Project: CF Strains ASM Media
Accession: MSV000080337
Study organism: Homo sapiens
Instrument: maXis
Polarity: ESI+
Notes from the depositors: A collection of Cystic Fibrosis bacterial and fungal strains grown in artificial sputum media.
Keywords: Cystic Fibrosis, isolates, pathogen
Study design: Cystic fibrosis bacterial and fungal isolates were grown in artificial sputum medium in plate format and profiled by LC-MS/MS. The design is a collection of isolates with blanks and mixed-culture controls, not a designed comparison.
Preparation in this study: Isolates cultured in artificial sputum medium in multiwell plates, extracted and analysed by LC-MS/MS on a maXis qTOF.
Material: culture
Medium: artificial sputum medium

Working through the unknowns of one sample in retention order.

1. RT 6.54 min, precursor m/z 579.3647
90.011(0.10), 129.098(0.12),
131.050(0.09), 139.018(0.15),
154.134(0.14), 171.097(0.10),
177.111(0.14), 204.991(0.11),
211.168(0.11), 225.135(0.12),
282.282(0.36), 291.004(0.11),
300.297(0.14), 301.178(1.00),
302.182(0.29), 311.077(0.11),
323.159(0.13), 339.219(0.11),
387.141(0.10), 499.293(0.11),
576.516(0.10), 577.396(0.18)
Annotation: Ion formula C34H52NaO6+; adduct and structure open. A better scan would help confirm this.

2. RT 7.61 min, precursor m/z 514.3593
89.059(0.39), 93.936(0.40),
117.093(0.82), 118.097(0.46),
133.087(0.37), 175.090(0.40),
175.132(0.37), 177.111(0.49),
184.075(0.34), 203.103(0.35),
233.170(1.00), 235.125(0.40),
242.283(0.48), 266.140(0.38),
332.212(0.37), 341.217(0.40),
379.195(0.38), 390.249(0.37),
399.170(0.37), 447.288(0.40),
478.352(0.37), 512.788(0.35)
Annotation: By mass alone: 118.097 C4H12N3O+, 89.059 C4H9O2+. Often a marker: 89.059 (polyethylene glycol unit); isomers are possible.

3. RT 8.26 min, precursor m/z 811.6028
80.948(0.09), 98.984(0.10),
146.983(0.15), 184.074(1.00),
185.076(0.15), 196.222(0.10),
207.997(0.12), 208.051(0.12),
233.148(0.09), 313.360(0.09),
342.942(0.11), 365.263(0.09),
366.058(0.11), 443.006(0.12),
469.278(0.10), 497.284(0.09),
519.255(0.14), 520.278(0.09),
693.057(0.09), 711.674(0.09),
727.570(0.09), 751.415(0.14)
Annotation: A weak lead: PC 38:4, C46H84NO8P, [M+H]+. What was isolated is the M+1 isotope of that ion. (p = 0.65)

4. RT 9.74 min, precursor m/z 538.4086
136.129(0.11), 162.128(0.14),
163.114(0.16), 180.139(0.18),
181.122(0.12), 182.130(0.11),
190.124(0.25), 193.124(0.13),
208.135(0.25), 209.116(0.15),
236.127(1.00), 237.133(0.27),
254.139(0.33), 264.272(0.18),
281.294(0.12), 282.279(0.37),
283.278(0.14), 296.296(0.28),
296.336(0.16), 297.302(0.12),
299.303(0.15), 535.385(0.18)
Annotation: Best ion formula, uncertain: C31H56NO6+. (p = 0.55).
Assigned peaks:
m/z 162.128 C11H16N+
m/z 180.139 C11H18NO+
m/z 181.122 C11H17O2+
m/z 190.124 C12H16NO+
m/z 193.124 C12H17O2+
m/z 208.135 C12H18NO2+
m/z 209.116 C12H17O3+
m/z 236.127 C13H18NO3+
m/z 254.139 C13H20NO4+
m/z 282.279 C18H36NO+
m/z 296.296 C19H38NO+
Structure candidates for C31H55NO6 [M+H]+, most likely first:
Malyngamide E, CCCCCCCC(C)CC(CC=CCCC(=O)NC(COC)C(O)C1=CC(C)C(O)C(C)(C)C1=O)OC: 0.09
CCCCCCCC(C)CC(CC=CCCC(=O)NCC(O)(COC)C1=CC(C)C(O)C(C)(C)C1=O)OC: 0.04
none of these: 0.87

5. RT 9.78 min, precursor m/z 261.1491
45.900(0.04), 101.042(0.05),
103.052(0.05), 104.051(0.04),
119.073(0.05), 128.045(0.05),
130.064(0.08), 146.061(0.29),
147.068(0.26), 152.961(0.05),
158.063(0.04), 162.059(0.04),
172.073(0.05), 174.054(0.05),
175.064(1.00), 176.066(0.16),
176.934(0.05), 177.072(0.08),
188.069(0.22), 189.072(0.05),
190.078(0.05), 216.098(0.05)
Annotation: Best ion formula, uncertain: C16H21O3+. Much of the strong signal is not assigned to this ion.

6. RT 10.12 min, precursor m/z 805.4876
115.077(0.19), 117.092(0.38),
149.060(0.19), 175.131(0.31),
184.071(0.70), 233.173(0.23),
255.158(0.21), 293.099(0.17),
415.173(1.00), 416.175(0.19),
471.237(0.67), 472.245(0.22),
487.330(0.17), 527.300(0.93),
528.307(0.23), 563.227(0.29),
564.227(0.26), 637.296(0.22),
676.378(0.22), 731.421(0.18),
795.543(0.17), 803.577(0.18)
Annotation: By mass alone: 117.092 C6H13O2+.

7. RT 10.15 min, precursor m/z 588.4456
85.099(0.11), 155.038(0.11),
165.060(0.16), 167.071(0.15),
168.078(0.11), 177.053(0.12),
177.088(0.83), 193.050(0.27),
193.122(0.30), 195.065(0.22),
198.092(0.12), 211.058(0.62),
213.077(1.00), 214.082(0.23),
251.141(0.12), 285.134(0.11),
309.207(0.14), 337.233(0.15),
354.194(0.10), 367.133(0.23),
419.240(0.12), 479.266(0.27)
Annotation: Best ion formula, uncertain: C32H62NO8+. This ion alone may not settle the call.

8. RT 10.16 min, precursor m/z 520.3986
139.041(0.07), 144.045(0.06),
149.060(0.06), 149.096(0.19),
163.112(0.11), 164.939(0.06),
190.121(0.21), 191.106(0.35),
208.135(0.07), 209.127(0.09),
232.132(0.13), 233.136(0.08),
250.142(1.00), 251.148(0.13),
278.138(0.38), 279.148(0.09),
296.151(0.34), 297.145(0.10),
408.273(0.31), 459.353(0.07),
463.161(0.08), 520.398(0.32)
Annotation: Formula candidates: C31H54NO5+ (78% of fragment height). If C31H54NO5+: peaks explained: 408.273 C23H38NO5+, 296.151 C15H22NO5+, 278.138 C15H20NO4+, 250.142 C14H20NO3+, 232.132 C14H18NO2+, 208.135 C12H18NO2+, 191.106 C12H15O2+, 163.112 C11H15O+, 149.096 C10H13O+, 149.060 C9H9O2+, 144.045 C9H6NO+.

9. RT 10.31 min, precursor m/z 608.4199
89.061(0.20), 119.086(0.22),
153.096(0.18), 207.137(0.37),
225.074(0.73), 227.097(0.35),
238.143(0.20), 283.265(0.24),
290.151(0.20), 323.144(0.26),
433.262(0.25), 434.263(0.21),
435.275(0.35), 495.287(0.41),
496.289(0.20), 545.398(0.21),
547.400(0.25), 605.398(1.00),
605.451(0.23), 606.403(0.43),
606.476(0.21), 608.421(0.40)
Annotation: By mass alone: 119.086 C9H11+, 89.061 C4H9O2+. Often a marker: 89.061 (polyethylene glycol unit); isomers are possible.

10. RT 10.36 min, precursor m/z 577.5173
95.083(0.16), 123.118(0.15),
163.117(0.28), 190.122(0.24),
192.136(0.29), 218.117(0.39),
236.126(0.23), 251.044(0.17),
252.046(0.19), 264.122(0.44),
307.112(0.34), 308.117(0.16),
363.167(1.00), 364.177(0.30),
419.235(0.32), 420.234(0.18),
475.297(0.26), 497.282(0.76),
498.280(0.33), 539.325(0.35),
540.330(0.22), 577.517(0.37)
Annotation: By mass alone: 123.118 C9H15+.

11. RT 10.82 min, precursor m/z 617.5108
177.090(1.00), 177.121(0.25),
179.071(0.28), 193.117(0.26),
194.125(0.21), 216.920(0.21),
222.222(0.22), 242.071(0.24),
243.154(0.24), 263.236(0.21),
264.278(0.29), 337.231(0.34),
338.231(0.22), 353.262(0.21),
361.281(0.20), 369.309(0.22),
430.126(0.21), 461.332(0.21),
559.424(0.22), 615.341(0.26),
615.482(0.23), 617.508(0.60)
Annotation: Formula candidates: C34H69N2O7+ (57% of fragment height).

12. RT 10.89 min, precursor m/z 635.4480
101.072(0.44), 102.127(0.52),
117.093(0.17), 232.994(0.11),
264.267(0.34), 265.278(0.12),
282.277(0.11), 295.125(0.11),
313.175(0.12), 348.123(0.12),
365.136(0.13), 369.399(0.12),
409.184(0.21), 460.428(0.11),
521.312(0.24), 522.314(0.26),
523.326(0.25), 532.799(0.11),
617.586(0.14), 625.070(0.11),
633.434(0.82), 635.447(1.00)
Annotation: By mass alone: 102.127 C6H16N+, 101.072 C4H9N2O+.

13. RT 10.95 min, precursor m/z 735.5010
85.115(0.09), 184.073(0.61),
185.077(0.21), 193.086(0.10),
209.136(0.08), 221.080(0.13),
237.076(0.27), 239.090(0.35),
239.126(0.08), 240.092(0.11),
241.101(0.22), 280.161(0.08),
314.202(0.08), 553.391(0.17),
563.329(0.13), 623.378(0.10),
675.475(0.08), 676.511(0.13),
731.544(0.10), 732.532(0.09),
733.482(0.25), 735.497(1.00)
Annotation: Precursor loses C2H4O2 to 675.475.

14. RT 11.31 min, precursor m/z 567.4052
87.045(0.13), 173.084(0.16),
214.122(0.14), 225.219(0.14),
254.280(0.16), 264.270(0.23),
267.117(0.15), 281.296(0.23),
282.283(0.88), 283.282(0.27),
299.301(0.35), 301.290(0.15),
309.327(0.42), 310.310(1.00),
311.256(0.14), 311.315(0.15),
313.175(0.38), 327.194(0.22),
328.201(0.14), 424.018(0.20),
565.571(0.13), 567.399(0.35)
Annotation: By mass alone: 87.045 C4H7O2+.

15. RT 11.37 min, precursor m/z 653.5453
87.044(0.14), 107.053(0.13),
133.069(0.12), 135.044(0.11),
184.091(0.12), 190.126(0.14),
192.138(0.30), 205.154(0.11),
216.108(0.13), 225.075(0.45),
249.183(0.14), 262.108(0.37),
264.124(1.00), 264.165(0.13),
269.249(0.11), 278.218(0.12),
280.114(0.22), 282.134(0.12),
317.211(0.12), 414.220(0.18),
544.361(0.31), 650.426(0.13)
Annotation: By mass alone: 87.044 C4H7O2+.

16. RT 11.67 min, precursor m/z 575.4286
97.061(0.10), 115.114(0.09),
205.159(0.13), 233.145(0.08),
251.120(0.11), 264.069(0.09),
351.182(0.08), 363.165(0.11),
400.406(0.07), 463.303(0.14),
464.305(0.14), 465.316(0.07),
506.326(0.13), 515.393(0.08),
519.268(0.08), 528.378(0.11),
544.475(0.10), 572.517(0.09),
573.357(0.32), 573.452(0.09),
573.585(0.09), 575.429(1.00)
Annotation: Best ion formula, uncertain: C33H60NaO6+. A better scan would help confirm this.

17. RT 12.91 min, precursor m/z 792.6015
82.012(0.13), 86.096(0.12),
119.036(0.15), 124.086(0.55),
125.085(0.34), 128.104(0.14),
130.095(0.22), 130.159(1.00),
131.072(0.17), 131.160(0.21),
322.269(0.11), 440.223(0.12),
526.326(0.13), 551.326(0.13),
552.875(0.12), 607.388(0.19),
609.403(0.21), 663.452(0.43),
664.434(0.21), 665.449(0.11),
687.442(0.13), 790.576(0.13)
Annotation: By mass alone: 130.159 C8H20N+, 86.096 C5H12N+.
